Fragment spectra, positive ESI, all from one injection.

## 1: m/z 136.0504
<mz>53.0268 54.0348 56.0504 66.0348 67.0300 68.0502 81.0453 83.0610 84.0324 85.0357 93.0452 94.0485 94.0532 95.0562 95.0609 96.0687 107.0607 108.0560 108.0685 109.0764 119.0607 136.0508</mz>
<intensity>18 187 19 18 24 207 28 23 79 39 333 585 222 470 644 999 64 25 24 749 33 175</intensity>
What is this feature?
Precursor loses HNCO to 93.0452. Fragments with one fitting formula: 93.0452 C5H5N2+. Formula: undetermined. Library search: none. Eluted at 54.8 min.

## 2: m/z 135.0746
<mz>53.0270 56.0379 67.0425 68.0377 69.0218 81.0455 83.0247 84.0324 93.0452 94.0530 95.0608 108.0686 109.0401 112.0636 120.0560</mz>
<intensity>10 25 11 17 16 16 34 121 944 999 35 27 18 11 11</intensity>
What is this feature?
Ion C7H8N3+, likely [M+H]+ of C7H7N3; structure open. What was isolated is the M+1 isotope of that ion. Eluted at 54.9 min.

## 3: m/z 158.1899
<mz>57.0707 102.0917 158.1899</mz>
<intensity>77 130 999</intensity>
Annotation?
The ion is C10H24N+. Eluted at 51.0 min.

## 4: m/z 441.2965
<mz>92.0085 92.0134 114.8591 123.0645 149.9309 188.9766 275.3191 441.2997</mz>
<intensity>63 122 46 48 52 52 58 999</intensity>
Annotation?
The ion is C26H42NaO4+. This ion alone may not settle the call. Eluted at 53.0 min.

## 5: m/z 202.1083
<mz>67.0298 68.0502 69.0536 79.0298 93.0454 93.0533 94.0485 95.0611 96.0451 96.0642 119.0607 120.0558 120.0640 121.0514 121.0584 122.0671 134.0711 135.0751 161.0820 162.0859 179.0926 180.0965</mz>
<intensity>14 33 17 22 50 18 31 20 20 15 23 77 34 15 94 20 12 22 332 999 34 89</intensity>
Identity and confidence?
The ion is C10H12N5+. A better scan would help confirm this. Much of the strong signal is not assigned to this ion. Eluted at 54.8 min.

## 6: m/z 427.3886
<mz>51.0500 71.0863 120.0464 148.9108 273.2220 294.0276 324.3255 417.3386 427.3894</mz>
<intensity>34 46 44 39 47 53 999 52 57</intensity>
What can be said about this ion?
Ion formula probably C25H51N2O3+. Eluted at 53.3 min.

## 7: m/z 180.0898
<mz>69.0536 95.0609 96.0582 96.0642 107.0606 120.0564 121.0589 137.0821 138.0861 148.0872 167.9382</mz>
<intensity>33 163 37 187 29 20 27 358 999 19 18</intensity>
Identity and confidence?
Fragments with one fitting formula: 137.0821 C6H9N4+, 95.0609 C5H7N2+. Formula: undetermined. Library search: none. Eluted at 54.9 min.

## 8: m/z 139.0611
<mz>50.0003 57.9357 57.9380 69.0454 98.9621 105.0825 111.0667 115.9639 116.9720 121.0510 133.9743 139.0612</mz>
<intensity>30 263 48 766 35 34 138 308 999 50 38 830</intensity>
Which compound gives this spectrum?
Precursor loses CO to 111.0667. Fragments with one fitting formula: 111.0667 C4H7N4+. Formula: undetermined. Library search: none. Eluted at 53.4 min.

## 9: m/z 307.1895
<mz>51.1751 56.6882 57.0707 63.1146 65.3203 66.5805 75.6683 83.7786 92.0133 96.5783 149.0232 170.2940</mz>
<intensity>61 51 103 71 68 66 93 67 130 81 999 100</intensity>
<label>"" "" "C4H9+" "" "" "" "" "" "" "" "C8H5O3+" ""</label>
Best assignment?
Ion C18H27O4+, likely [M+H]+ of C18H26O4; structure open. Eluted at 51.8 min.

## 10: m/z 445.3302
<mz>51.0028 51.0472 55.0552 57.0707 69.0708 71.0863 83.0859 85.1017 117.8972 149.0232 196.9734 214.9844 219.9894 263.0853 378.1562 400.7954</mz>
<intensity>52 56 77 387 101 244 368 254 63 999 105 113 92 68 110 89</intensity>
<label>"" "" "C4H7+" "C4H9+" "C5H9+" "C5H11+" "C6H11+" "C6H13+" "" "C8H5O3+" "" "" "" "" "" ""</label>
Identity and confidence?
Ion C28H45O4+, likely [M+H]+ of C28H44O4; structure open. Eluted at 52.1 min.

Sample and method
MS platform: Q Exactive
Sample: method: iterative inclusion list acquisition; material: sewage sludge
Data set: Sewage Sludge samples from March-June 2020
